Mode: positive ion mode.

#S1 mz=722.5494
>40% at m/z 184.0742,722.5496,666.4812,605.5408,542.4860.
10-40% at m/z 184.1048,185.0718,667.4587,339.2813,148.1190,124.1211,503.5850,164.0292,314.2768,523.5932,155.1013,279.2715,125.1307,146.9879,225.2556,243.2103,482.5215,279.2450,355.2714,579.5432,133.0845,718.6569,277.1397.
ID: A weak lead: LPC 34:4, C42H78NO7P, [M+H-H2O]+. RT = 598 s

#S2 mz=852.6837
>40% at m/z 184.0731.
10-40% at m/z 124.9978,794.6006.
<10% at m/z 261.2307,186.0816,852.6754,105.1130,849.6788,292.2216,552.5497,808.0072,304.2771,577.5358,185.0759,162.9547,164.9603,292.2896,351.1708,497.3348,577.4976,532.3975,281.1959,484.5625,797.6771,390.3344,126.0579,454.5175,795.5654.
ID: Ion C50H95NO7P+, likely [M+H]+ of C50H94NO7P; structure open. Confidence 0.74. RT = 528 s.
Peak assignments: m/z 184.0731 C5H15NO4P+; m/z 351.1708 C19H28O4P+; m/z 390.3344 C25H44NO2+; m/z 552.5497 C39H70N+; m/z 794.6006 C46H85NO7P+; m/z 797.6771 C48H94O6P+; m/z 852.6754 precursor

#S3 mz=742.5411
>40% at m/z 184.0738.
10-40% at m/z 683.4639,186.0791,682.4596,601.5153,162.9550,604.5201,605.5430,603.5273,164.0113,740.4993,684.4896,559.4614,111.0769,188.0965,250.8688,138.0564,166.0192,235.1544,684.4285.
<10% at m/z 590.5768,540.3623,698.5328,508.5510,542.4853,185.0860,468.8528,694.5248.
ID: Tentative composition C41H77NO8P+. Confidence 0.57. RT = 794 s.
Peak assignments: m/z 164.0113 C4H7NO4P+; m/z 184.0738 C5H15NO4P+; m/z 235.1544 C11H23O5+; m/z 540.3623 C26H55NO8P+; m/z 601.5153 C39H69O4+; m/z 682.4596 C38H67O8P+•; m/z 683.4639 C38H68O8P+

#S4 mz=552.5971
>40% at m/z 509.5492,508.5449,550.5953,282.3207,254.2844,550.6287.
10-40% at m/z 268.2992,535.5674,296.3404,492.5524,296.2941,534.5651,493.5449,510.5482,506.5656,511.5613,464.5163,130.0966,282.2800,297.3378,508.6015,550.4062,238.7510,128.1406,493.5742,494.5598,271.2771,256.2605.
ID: Losses from the precursor: NH3 to 535.5674, C3H6 to 510.5482. Low-mass fragments fit 130.0966 C5H12N3O+. No confident formula. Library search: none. RT = 766 s

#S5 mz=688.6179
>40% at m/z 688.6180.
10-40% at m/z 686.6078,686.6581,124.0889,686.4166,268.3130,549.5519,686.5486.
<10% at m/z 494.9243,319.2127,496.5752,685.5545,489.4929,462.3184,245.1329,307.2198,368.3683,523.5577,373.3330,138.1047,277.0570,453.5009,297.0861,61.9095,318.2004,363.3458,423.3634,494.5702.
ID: Tentative composition C42H83NNaO4+. Another ion of the same compound would help confirm this. RT = 723 s

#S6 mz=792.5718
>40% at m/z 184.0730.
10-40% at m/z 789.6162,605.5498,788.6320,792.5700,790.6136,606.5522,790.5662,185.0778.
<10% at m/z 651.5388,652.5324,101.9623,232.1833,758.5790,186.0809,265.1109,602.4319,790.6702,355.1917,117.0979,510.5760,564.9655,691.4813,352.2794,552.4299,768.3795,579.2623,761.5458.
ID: A weak lead: PC 34:1;O2, C42H82NO10P, [M+H]+. Confidence 0.65. RT = 531 s.
Peak assignments: m/z 184.0730 C5H15NO4P+; m/z 355.1917 C22H27O4+; m/z 605.5498 C39H73O4+; m/z 792.5700 precursor

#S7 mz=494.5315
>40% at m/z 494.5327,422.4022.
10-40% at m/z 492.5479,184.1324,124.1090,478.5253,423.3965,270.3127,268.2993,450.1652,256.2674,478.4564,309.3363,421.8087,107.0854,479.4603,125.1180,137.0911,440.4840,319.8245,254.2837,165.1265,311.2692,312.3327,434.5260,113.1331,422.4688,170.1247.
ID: Low-mass fragments fit 113.1331 C8H17+, 107.0854 C8H11+. No confident formula. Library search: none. RT = 642 s

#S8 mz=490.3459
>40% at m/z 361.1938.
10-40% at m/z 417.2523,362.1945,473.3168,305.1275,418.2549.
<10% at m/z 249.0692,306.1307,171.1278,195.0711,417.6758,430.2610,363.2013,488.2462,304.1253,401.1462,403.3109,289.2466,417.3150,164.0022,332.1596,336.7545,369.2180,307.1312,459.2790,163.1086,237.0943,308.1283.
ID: Tentative composition C31H44N3O2+. A better scan would help confirm this. RT = 534 s

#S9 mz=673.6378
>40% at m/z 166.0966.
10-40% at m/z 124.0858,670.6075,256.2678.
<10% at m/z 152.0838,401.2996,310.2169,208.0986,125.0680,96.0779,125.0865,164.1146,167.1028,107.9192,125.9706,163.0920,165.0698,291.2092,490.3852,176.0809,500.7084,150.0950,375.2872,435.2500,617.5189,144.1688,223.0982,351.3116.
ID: Low-mass fragments fit 166.0966 C8H12N3O+. No confident formula. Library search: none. RT = 762 s

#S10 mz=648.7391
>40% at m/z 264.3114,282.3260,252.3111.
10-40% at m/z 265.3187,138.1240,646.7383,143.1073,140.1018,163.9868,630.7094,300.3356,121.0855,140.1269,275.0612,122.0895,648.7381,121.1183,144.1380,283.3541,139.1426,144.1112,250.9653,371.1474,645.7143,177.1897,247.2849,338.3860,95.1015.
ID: Low-mass fragments fit 143.1073 C8H15O2+, 121.0855 C5H13O3+. No confident formula. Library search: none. RT = 765 s

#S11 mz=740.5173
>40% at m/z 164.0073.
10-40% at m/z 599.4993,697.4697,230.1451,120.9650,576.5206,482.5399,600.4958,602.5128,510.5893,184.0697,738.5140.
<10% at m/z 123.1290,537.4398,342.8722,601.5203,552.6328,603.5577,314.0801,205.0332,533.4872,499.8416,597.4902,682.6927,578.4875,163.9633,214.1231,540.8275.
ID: Tentative composition C39H76NNaO8P+. Confidence 0.74. RT = 783 s.
Peak assignments: m/z 164.0073 C2H8NNaO4P+; m/z 214.1231 C14H16NO+; m/z 537.4398 C31H63NaO3P+; m/z 599.4993 C37H68NaO4+

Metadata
Source given for the study: Pseudomonas aeruginosa group
Instrument: maXis
Study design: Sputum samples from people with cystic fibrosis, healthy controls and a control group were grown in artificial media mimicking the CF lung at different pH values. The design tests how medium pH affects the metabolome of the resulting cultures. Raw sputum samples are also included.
Sample: health: cystic fibrosis; material: sputum culture in artificial CF medium; setting: pH 85
Title: WinCF pH Experiments
